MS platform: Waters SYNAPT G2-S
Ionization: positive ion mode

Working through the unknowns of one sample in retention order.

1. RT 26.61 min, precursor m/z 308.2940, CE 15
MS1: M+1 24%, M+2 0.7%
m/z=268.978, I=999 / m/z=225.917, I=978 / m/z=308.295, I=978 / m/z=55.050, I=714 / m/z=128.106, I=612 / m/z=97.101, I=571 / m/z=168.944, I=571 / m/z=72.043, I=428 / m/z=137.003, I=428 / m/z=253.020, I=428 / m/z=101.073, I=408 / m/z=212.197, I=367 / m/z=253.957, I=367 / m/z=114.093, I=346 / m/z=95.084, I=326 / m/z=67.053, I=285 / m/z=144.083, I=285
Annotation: Ion formula probably C20H38NO+. The call may need more than this one scan. Some main peaks are unassigned, so the spectrum may be mixed.

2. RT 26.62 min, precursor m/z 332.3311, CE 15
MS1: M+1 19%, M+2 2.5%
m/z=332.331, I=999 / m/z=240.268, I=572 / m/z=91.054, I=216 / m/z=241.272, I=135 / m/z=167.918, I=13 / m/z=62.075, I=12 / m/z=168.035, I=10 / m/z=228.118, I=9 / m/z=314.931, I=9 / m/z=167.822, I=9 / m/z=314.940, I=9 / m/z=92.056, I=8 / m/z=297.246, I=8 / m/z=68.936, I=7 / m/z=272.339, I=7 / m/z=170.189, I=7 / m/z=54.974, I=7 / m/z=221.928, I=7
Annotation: [M]+ of C23H42N; a weak lead is Benzyl-dimethyl-tetradecylammonium, CCCCCCCCCCCCCC[N+](C)(C)Cc1ccccc1 or something close to it. The call may need more than this one scan.
Candidates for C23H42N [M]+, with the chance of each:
Benzyl-dimethyl-tetradecylammonium, CCCCCCCCCCCCCC[N+](C)(C)Cc1ccccc1: 0.61
none of these: 0.39
Assigned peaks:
91.054 C7H7+
240.268 C16H34N+ (loss of C7H8)
332.331 precursor

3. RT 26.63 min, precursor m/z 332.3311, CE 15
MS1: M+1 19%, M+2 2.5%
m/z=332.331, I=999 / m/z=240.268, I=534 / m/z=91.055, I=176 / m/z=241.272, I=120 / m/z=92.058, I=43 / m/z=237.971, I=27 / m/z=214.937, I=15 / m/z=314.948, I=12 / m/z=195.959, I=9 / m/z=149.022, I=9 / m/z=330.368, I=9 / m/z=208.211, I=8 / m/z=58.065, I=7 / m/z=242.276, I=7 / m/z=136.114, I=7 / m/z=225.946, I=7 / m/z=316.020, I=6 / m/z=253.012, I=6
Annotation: [M]+ of C23H42N; a weak lead is Benzyl-dimethyl-tetradecylammonium, CCCCCCCCCCCCCC[N+](C)(C)Cc1ccccc1 or something close to it. The call may need more than this one scan.
Candidates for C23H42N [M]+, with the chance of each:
Benzyl-dimethyl-tetradecylammonium, CCCCCCCCCCCCCC[N+](C)(C)Cc1ccccc1: 0.60
none of these: 0.40
Assigned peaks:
91.055 C7H7+
240.268 C16H34N+ (loss of C7H8)
332.331 precursor

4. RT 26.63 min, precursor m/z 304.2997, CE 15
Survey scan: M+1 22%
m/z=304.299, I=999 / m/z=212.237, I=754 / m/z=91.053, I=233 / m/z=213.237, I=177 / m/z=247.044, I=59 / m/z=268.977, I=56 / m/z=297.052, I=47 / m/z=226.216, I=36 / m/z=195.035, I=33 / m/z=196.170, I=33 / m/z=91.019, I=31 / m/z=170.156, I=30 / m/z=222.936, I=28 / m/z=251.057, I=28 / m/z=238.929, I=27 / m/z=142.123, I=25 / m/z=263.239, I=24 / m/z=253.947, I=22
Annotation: [M]+ of C21H38N; a weak lead is Benzododecinium, CCCCCCCCCCCC[N+](C)(C)Cc1ccccc1 or something close to it. The call may need more than this one scan.
Candidates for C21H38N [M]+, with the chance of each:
Benzododecinium, CCCCCCCCCCCC[N+](C)(C)Cc1ccccc1: 0.66
none of these: 0.34
Assigned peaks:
91.053 C7H7+
212.237 C14H30N+ (loss of C7H8)
304.299 precursor

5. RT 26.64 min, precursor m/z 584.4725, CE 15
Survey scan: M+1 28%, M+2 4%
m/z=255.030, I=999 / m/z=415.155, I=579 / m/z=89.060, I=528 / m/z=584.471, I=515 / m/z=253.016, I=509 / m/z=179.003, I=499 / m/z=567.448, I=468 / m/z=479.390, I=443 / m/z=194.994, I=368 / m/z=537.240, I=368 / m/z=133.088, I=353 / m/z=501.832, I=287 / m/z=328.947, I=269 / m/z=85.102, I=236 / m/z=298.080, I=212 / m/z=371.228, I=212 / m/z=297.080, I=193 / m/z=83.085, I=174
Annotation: Ion formula probably C30H66NO9+.

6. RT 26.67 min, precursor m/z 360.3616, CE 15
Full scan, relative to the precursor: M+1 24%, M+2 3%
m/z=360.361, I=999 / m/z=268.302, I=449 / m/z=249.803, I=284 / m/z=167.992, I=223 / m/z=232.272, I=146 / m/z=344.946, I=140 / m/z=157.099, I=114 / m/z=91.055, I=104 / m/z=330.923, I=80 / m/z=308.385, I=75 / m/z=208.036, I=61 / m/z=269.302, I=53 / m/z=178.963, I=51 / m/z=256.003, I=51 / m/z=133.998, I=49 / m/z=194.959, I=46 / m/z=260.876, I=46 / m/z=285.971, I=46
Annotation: Ion formula probably C25H46N+.

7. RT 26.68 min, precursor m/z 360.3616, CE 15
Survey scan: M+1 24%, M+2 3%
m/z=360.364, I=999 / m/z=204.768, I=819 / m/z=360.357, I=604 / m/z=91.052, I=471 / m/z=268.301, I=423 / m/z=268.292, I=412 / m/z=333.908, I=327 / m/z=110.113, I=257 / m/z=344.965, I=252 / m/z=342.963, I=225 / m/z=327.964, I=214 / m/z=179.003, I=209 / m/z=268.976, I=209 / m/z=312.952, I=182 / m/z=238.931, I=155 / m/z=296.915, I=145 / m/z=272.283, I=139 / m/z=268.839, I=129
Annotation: Ion formula probably C25H46N+. Some main peaks are unassigned, so the spectrum may be mixed.

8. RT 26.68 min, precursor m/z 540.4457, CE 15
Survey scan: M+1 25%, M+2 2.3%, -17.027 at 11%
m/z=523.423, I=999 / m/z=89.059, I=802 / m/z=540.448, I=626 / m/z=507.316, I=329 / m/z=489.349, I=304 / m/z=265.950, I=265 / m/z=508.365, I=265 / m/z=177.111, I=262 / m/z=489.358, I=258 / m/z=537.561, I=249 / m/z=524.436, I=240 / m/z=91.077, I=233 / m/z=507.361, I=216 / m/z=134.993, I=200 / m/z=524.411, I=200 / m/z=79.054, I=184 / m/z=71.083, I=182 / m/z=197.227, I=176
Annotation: Ion formula probably C28H62NO8+. The call may need more than this one scan.

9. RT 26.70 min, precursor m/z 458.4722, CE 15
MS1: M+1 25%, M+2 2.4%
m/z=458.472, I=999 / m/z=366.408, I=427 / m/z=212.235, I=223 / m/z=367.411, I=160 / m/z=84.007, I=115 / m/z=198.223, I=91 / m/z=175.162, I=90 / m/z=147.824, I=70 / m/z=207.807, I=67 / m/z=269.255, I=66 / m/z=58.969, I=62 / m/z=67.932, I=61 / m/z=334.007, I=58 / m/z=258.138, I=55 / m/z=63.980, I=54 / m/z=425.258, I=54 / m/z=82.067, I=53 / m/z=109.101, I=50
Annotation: [M]+ of C32H60N; a weak lead is benzyl-didodecyl-methylazanium, CCCCCCCCCCCC[N+](C)(CCCCCCCCCCCC)Cc1ccccc1 or something close to it.

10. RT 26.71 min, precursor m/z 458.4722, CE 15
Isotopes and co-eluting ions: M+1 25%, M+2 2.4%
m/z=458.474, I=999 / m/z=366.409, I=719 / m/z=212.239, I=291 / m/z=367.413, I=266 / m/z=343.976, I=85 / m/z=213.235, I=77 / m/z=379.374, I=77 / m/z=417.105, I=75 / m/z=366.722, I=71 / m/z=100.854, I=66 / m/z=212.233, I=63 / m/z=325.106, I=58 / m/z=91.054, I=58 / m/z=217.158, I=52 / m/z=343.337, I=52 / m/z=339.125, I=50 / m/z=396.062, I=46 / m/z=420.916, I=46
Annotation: [M]+ of C32H60N; a weak lead is benzyl-didodecyl-methylazanium, CCCCCCCCCCCC[N+](C)(CCCCCCCCCCCC)Cc1ccccc1 or something close to it. Class: Benzene and substituted derivatives.
Candidates, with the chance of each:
benzyl-didodecyl-methylazanium, CCCCCCCCCCCC[N+](C)(CCCCCCCCCCCC)Cc1ccccc1 as [M]+: 0.51
benzyl-propyl-di(undecyl)azanium, CCCCCCCCCCC[N+](CCC)(CCCCCCCCCCC)Cc1ccccc1 as [M]+: 0.04
N-benzyl-N-methyltetracosan-1-amine, CCCCCCCCCCCCCCCCCCCCCCCCN(C)Cc1ccccc1 as [M+H]+: 0.03
none of these: 0.42
Assigned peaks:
91.054 C7H7+
212.239 C14H30N+
343.337 C25H43+
366.409 C25H52N+ (loss of C7H8)
458.474 precursor

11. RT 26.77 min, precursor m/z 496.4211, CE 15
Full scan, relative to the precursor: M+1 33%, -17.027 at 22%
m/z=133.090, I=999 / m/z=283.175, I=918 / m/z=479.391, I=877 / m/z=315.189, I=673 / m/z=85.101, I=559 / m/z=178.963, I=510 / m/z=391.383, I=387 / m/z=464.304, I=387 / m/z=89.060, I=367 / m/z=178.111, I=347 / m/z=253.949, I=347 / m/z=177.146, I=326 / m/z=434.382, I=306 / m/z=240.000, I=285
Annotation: Ion formula probably C26H58NO7+. The call may need more than this one scan.
Assigned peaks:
85.101 C6H13+
177.146 C9H21O3+
283.175 C12H27O7+
434.382 C24H52NO5+ (loss of C2H6O2)
479.391 C26H55O7+ (loss of NH3)

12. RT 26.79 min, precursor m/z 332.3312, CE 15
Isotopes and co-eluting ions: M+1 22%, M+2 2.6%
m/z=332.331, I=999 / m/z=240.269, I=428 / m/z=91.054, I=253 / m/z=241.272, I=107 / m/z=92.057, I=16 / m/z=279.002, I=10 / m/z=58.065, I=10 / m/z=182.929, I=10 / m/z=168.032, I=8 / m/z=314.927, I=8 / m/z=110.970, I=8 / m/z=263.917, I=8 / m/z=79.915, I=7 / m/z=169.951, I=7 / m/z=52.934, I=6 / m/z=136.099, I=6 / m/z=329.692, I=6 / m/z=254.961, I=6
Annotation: Likely Benzyl-dimethyl-tetradecylammonium, CCCCCCCCCCCCCC[N+](C)(C)Cc1ccccc1 or a close isomer (C23H42N, [M]+). Class: Benzene and substituted derivatives. A better scan would help confirm this.
Candidates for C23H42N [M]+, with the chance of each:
Benzyl-dimethyl-tetradecylammonium, CCCCCCCCCCCCCC[N+](C)(C)Cc1ccccc1: 0.90
none of these: 0.10
Assigned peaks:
91.054 C7H7+
240.269 C16H34N+ (loss of C7H8)
332.331 precursor

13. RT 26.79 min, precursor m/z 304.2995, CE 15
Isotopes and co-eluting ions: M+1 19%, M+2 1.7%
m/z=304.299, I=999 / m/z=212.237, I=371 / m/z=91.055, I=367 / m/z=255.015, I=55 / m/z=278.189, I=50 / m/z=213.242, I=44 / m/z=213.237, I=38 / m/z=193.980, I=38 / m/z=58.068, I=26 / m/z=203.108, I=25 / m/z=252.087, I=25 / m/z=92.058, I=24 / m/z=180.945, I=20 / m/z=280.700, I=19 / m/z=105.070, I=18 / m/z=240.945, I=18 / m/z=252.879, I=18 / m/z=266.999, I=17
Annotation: Ion formula probably C21H38N+. The call may need more than this one scan.
Candidates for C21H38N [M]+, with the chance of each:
Benzododecinium, CCCCCCCCCCCC[N+](C)(C)Cc1ccccc1: 0.47
none of these: 0.53
Assigned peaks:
91.055 C7H7+
105.070 C8H9+
212.237 C14H30N+ (loss of C7H8)
304.299 precursor

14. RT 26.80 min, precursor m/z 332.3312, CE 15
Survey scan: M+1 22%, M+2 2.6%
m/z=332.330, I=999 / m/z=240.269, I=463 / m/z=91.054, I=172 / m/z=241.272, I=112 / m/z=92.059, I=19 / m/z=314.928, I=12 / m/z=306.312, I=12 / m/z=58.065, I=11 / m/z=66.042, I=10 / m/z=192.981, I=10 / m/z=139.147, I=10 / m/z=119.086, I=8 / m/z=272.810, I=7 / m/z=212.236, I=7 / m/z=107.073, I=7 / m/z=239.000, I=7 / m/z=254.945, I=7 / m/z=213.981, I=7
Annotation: [M]+ of C23H42N; a weak lead is Benzyl-dimethyl-tetradecylammonium, CCCCCCCCCCCCCC[N+](C)(C)Cc1ccccc1 or something close to it. Class: Benzene and substituted derivatives.
Candidates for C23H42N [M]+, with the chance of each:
Benzyl-dimethyl-tetradecylammonium, CCCCCCCCCCCCCC[N+](C)(C)Cc1ccccc1: 0.58
none of these: 0.42
Assigned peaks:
91.054 C7H7+
240.269 C16H34N+ (loss of C7H8)
332.330 precursor

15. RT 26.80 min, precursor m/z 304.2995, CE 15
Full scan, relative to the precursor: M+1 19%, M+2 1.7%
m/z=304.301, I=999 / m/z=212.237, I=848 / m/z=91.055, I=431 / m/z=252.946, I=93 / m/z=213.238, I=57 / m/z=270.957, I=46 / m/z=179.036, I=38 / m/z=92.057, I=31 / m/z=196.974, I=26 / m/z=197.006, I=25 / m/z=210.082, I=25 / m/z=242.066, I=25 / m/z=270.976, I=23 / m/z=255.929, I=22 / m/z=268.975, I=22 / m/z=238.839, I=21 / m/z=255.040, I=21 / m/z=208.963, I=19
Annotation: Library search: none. Ranked ion formulas (unconfirmed): C21H38N+ (score 0.39, explains 34%).

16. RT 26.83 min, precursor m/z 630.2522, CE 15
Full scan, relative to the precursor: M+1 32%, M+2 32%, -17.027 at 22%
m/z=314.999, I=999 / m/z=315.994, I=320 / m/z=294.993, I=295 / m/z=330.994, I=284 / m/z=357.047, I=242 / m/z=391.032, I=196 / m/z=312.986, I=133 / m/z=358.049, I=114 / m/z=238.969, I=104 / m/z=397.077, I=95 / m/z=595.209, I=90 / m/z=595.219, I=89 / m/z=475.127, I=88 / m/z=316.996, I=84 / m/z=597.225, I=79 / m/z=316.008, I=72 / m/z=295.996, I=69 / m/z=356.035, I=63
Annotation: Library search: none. Ranked ion formulas (unconfirmed): C32H40NO12+ (score 0.25, explains 96%).

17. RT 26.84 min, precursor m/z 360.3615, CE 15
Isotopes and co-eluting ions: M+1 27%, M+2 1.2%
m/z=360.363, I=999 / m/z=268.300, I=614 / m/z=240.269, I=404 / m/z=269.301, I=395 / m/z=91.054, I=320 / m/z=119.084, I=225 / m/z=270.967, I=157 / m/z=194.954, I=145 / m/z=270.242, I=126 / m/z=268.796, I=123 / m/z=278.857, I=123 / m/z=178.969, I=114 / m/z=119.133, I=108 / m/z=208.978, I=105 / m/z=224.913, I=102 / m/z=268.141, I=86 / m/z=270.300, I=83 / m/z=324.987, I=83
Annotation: [M]+ of C25H46N; a weak lead is Cetalkonium, CCCCCCCCCCCCCCCC[N+](C)(C)Cc1ccccc1 or something close to it.

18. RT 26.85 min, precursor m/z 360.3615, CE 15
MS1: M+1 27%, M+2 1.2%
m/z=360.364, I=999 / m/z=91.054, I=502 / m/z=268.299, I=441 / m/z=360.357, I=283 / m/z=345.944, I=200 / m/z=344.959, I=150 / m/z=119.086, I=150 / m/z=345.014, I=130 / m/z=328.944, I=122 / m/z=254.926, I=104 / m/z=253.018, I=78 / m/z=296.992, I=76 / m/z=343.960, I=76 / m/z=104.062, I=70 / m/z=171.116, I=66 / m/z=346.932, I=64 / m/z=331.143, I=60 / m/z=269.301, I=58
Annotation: [M]+ of C25H46N; a weak lead is Cetalkonium, CCCCCCCCCCCCCCCC[N+](C)(C)Cc1ccccc1 or something close to it.

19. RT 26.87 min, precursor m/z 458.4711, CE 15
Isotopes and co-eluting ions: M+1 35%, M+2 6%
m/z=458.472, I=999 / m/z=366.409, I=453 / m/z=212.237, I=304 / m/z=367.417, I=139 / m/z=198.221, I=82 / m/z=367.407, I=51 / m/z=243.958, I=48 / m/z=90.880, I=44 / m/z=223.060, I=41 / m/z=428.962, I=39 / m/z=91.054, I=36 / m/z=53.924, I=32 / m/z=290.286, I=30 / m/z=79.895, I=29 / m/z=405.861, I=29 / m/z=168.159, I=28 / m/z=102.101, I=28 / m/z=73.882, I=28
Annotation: Ion C32H60N+, likely [M]+ of C32H60N; structure open. Class: Benzene and substituted derivatives.
Candidates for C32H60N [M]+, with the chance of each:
benzyl-didodecyl-methylazanium, CCCCCCCCCCCC[N+](C)(CCCCCCCCCCCC)Cc1ccccc1: 0.38
benzyl-dimethyl-tricosylazanium, CCCCCCCCCCCCCCCCCCCCCCC[N+](C)(C)Cc1ccccc1: 0.17
none of these: 0.45
Assigned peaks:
91.054 C7H7+
198.221 C13H28N+
212.237 C14H30N+
290.286 C20H36N+
366.409 C25H52N+ (loss of C7H8)
458.472 precursor

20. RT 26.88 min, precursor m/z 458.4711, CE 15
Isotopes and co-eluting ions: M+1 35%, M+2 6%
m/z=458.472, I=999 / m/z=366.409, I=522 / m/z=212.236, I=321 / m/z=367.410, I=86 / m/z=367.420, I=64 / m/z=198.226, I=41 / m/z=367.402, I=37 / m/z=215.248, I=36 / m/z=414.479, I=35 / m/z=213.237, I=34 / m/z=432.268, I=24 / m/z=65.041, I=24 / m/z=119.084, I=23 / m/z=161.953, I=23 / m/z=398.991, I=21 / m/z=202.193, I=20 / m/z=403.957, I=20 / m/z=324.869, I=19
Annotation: Ion formula probably C32H60N+. A better scan would help confirm this.
Candidates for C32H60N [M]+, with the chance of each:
benzyl-didodecyl-methylazanium, CCCCCCCCCCCC[N+](C)(CCCCCCCCCCCC)Cc1ccccc1: 0.28
benzyl-dimethyl-tricosylazanium, CCCCCCCCCCCCCCCCCCCCCCC[N+](C)(C)Cc1ccccc1: 0.12
none of these: 0.60
Assigned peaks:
119.084 C9H11+
212.236 C14H30N+
366.409 C25H52N+ (loss of C7H8)
458.472 precursor

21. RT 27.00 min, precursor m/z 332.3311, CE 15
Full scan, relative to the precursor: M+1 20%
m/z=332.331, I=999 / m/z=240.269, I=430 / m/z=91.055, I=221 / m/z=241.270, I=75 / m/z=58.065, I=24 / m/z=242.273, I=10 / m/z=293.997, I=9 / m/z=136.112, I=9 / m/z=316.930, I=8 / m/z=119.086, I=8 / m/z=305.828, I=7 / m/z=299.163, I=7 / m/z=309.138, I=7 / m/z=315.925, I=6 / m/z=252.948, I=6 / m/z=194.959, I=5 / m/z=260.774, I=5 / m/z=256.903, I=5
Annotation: [M]+ of C23H42N; a weak lead is Benzyl-dimethyl-tetradecylammonium, CCCCCCCCCCCCCC[N+](C)(C)Cc1ccccc1 or something close to it. Class: Benzene and substituted derivatives.
Candidates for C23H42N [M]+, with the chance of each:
Benzyl-dimethyl-tetradecylammonium, CCCCCCCCCCCCCC[N+](C)(C)Cc1ccccc1: 0.58
none of these: 0.42
Assigned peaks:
58.065 C3H8N+
91.055 C7H7+
240.269 C16H34N+ (loss of C7H8)
332.331 precursor

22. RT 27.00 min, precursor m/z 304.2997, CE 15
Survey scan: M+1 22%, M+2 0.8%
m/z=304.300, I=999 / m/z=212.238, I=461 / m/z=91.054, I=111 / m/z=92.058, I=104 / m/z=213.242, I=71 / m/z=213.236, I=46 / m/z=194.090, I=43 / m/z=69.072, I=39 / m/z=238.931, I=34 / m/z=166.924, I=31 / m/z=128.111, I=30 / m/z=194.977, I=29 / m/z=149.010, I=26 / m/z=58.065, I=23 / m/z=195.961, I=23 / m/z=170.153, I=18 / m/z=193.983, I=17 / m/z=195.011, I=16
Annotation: Ion formula probably C21H38N+. The call may need more than this one scan.
Candidates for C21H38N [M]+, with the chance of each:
Benzododecinium, CCCCCCCCCCCC[N+](C)(C)Cc1ccccc1: 0.53
none of these: 0.47
Assigned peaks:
58.065 C3H8N+
91.054 C7H7+
212.238 C14H30N+ (loss of C7H8)
304.300 precursor

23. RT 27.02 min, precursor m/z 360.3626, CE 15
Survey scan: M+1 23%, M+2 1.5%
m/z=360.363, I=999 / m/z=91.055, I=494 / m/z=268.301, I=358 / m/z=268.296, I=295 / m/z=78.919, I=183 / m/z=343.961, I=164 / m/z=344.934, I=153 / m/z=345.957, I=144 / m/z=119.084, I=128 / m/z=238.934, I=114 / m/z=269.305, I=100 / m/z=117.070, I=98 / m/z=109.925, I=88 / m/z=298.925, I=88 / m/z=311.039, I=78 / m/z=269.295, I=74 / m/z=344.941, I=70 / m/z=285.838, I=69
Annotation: [M]+ of C25H46N; a weak lead is Cetalkonium, CCCCCCCCCCCCCCCC[N+](C)(C)Cc1ccccc1 or something close to it.

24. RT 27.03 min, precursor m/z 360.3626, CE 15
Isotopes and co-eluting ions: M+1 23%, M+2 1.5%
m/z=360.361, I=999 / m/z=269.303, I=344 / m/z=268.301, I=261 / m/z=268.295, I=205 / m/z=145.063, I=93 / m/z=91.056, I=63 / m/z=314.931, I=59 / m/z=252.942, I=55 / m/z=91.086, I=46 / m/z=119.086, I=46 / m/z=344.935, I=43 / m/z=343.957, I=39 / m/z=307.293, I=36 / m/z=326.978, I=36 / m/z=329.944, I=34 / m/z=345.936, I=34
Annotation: Ion formula probably C25H46N+.

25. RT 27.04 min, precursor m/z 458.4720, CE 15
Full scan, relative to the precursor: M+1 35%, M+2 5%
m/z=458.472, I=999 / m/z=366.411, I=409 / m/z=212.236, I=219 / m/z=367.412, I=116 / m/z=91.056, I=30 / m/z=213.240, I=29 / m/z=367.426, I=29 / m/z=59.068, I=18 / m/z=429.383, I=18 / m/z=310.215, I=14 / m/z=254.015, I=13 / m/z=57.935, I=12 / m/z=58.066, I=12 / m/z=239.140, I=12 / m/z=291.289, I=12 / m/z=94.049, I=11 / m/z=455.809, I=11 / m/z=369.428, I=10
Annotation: Likely benzyl-didodecyl-methylazanium, CCCCCCCCCCCC[N+](C)(CCCCCCCCCCCC)Cc1ccccc1 or a close isomer (C32H60N, [M]+). Class: Benzene and substituted derivatives.
Candidates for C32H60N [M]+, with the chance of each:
benzyl-didodecyl-methylazanium, CCCCCCCCCCCC[N+](C)(CCCCCCCCCCCC)Cc1ccccc1: 0.73
none of these: 0.27
Assigned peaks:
91.056 C7H7+
212.236 C14H30N+
366.411 C25H52N+ (loss of C7H8)
367.426 C26H55+ (loss of C6H5N)
458.472 precursor
